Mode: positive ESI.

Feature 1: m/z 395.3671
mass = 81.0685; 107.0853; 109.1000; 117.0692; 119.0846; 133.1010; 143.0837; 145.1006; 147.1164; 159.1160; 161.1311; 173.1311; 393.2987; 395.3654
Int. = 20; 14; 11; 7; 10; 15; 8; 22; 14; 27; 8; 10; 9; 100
Tentative composition C29H47+. Confidence 0.88. It comes off at 7.7 min.
Ranked candidates: Ikshusterol, CCC(CCC(C)C1CCC2C3C(O)C=C4CC(O)CCC4(C)C3CCC12C)C(C)C as [M+H-2H2O]+ (19%); Stigmast-4-ene-3,6-diol, CCC(CCC(C)C1CCC2C3CC(O)C4=CC(O)CCC4(C)C3CCC12C)C(C)C as [M+H-2H2O]+ (4%); CCC(CCC(C)C1CCC2C3C=CC4=CC=CCC4(C)C3CCC12C)C(C)C as [M+H]+ (4%); other (73%)
Peaks: m/z 395.3654 C29H47+ precursor; m/z 173.1311 C13H17+; m/z 161.1311 C12H17+; m/z 159.1160 C12H15+; m/z 147.1164 C11H15+; m/z 145.1006 C11H13+; m/z 143.0837 C11H11+; m/z 133.1010 C10H13+; m/z 119.0846 C9H11+; m/z 117.0692 C9H9+; m/z 109.1000 C8H13+; m/z 107.0853 C8H11+; m/z 81.0685 C6H9+

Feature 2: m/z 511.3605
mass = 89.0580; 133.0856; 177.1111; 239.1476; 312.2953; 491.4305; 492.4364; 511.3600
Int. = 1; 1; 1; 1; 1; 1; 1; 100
Composition C27H52NaO7+; not identified further. Another ion of the same compound would help confirm this. It comes off at 7.8 min.

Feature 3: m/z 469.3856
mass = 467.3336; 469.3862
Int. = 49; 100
Composition C26H54NaO5+; not identified further. Another ion of the same compound would help confirm this. It comes off at 7.8 min.

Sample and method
Species: Homo sapiens
Instrument: maXis
Preparation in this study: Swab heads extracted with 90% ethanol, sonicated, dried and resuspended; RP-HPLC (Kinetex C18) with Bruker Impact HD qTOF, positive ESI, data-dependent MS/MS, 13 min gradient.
Material: feces (swab extract)
Extract: 90% ethanol
Method: RP C18 LC-MS/MS positive, maXis qTOF
Dataset: AMG 500 antibiotics 09222016
Keywords: Fecal, American Gut, antibiotic
Accession: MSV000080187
